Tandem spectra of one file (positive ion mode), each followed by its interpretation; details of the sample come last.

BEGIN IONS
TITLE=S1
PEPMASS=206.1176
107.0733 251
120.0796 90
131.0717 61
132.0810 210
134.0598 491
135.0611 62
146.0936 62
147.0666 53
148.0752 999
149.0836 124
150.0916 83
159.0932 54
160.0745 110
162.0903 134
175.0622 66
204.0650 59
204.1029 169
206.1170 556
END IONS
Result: Ion C12H16NO2+, likely [M+H]+ of C12H15NO2; structure open. Confidence 0.79. tR 47 s.
Fragment ions: 107.0733 = C7H9N+•; 120.0796 = C8H10N+ (loss of C4H6O2); 132.0810 = C9H10N+ (loss of C3H6O2); 134.0598 = C8H8NO+ (loss of C4H8O); 148.0752 = C9H10NO+ (loss of C3H6O); 149.0836 = C9H11NO+•; 150.0916 = C9H12NO+ (loss of C3H4O); 160.0745 = C10H10NO+ (loss of C2H6O); 162.0903 = C10H12NO+ (loss of C2H4O); 206.1170 = C12H16NO2+ (precursor)

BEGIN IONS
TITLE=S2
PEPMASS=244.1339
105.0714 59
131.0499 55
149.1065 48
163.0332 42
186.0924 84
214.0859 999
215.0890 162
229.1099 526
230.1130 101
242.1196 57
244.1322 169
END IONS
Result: Formula candidates: C15H18NO2+ 0.88. If right, neutral C15H17NO2, [M+H]+. If C15H18NO2+: peaks explained: 214.0859 C13H12NO2+, 131.0499 C9H7O+. tR 95 s.

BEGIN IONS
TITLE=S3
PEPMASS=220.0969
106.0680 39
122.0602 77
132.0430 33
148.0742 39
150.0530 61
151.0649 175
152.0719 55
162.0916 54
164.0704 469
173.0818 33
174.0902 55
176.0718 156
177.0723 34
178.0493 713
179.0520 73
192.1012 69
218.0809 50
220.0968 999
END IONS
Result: Tentative composition C12H14NO3+. This ion alone may not settle the call. Confidence 0.84. tR 57 s.
Fragment ions: 122.0602 = C7H8NO+ (loss of C5H6O2); 162.0916 = C10H12NO+ (loss of C2H2O2); 164.0704 = C9H10NO2+ (loss of C3H4O); 174.0902 = C11H12NO+ (loss of CH2O2); 178.0493 = C9H8NO3+ (loss of C3H6); 192.1012 = C11H14NO2+ (loss of CO); 220.0968 = C12H14NO3+ (precursor)

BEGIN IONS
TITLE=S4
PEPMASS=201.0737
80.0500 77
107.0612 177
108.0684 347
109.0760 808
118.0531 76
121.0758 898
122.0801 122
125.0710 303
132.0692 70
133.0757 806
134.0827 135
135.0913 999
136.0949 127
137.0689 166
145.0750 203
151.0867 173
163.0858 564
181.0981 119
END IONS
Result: Small ions: 133.0757 C8H9N2+, 125.0710 C6H9N2O+, 121.0758 C7H9N2+, 109.0760 C6H9N2+, 80.0500 C5H6N+. tR 28 s.

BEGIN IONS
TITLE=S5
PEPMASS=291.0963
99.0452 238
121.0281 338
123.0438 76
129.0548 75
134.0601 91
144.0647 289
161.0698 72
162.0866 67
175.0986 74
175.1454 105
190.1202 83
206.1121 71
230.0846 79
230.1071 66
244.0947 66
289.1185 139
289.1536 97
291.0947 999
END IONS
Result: Small ions: 144.0647 C6H10NO3+, 129.0548 C6H9O3+. tR 29 s.

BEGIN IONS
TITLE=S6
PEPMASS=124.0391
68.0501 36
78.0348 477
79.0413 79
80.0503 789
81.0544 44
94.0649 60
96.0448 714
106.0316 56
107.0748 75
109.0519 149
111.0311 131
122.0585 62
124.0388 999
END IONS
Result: Likely nicotinic acid, O=C(O)c1cccnc1 (C6H5NO2, [M+H]+). Class: Pyridines and derivatives. This scan alone may not settle the call. Confidence 0.79. tR 19 s.
Fragment ions: 68.0501 = C4H6N+ (loss of C2O2); 79.0413 = C5H5N+•; 80.0503 = C5H6N+ (loss of CO2); 96.0448 = C5H6NO+ (loss of CO); 111.0311 = C5H5NO2+•; 124.0388 = C6H6NO2+ (precursor)
Ranked candidates for C6H5NO2 [M+H]+: nicotinic acid, O=C(O)c1cccnc1 (79%); 1,4-dihydrofuro[3,4-b]pyrrol-6-one, O=C1OCc2cc[nH]c21 (4%); not listed (17%)

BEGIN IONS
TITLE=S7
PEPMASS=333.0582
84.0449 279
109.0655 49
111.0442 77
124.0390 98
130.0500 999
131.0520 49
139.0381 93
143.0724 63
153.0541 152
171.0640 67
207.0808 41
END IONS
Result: Formula candidates: C10H14N4O7P+ 0.11. Small ions: 130.0500 C5H8NO3+, 111.0442 C6H7O2+, 84.0449 C4H6NO+. Often a marker: 84.0449 (glutamate or glutamine fragment); isomers are possible. tR 20 s.

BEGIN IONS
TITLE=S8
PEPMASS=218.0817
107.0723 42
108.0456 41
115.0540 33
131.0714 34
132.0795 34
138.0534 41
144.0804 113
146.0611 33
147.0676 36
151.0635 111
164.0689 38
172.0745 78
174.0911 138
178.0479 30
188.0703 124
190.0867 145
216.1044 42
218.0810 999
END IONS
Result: Ion C12H12NO3+, likely [M+H]+ of C12H11NO3; structure open. Confidence 0.80. tR 34 s.
Fragment ions: 107.0723 = C7H9N+•; 115.0540 = C9H7+; 144.0804 = C10H10N+ (loss of C2H2O3); 147.0676 = C9H9NO+•; 151.0635 = C8H9NO2+•; 172.0745 = C11H10NO+ (loss of CH2O2); 174.0911 = C11H12NO+ (loss of CO2); 188.0703 = C11H10NO2+ (loss of CH2O); 190.0867 = C11H12NO2+ (loss of CO)

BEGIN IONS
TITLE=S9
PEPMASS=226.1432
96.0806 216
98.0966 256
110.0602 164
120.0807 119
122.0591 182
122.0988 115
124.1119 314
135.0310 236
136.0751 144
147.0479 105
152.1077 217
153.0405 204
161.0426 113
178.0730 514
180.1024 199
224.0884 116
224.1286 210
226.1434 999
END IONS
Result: Composition C12H20NO3+; not identified further. This scan alone may not settle the call. tR 26 s.

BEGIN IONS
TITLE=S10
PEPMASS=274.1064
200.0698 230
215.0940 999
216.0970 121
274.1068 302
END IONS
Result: Ion C15H16NO4+, likely [M+H]+ of C15H15NO4; structure open. Confidence 0.75. tR 22 s.
Fragment ions: 200.0698 = C12H10NO2+ (loss of C3H6O2); 215.0940 = C13H13NO2+•; 274.1068 = C15H16NO4+ (precursor)

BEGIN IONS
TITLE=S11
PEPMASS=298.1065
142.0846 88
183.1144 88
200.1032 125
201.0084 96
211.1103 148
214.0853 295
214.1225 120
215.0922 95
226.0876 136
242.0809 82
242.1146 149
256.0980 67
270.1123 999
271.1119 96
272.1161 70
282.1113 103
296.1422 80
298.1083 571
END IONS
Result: Reads as metal adduct ion. Confidence 0.55. tR 46 s.

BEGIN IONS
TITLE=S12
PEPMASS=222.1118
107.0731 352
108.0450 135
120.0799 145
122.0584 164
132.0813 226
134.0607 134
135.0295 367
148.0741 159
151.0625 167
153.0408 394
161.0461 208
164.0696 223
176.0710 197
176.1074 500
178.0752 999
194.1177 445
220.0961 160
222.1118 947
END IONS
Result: Ion C12H16NO3+, likely [M+H]+ of C12H15NO3; structure open. Confidence 0.84. tR 25 s.
Fragment ions: 107.0731 = C7H9N+•; 108.0450 = C6H6NO+; 120.0799 = C8H10N+; 132.0813 = C9H10N+ (loss of C3H6O3); 134.0607 = C8H8NO+ (loss of C4H8O2); 151.0625 = C8H9NO2+•; 153.0408 = C7H7NO3+•; 161.0461 = C9H7NO2+•; 164.0696 = C9H10NO2+ (loss of C3H6O); 176.0710 = C10H10NO2+ (loss of C2H6O); 176.1074 = C11H14NO+ (loss of CH2O2); 194.1177 = C11H16NO2+ (loss of CO); 222.1118 = C12H16NO3+ (precursor)

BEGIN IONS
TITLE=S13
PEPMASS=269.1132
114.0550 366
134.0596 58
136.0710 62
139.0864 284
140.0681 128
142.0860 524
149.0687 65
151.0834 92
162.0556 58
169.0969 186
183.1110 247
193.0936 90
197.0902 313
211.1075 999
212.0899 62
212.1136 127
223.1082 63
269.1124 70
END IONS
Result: Tentative composition C12H17N2O5+. Confidence 0.69. tR 30 s.
Fragment ions: 114.0550 = C5H8NO2+; 134.0596 = C8H8NO+; 139.0864 = C7H11N2O+; 142.0860 = C7H12NO2+; 162.0556 = C9H8NO2+; 169.0969 = C8H13N2O2+; 211.1075 = C10H15N2O3+ (loss of C2H2O2); 223.1082 = C11H15N2O3+ (loss of CH2O2); 269.1124 = C12H17N2O5+ (precursor)

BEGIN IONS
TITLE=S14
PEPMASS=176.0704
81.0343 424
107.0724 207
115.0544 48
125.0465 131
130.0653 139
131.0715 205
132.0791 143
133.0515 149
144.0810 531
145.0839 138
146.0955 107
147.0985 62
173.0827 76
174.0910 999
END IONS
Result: Tentative composition C10H10NO2+. tR 35 s.

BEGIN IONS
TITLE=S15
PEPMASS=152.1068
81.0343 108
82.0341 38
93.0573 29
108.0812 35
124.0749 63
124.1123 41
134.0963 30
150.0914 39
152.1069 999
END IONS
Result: Ion C9H14NO+, likely [M+H]+ of C9H13NO; structure open. Confidence 0.78. tR 86 s.
Fragment ions: 81.0343 = C5H5O+ (loss of C4H9N); 93.0573 = C6H7N+•; 108.0812 = C7H10N+ (loss of C2H4O); 124.0749 = C7H10NO+ (loss of C2H4); 124.1123 = C8H14N+ (loss of CO); 134.0963 = C9H12N+ (loss of H2O); 152.1069 = C9H14NO+ (precursor)

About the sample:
Source given for the study: food metagenome
Instrument: maXis
Extract: ethanol
Material: food and beverage
Method: C18 RP-UHPLC, Bruker maXis Impact Q-TOF, positive mode LC-MS/MS
Data set: Global Foodomics dataset 3500
Keywords: food
Repository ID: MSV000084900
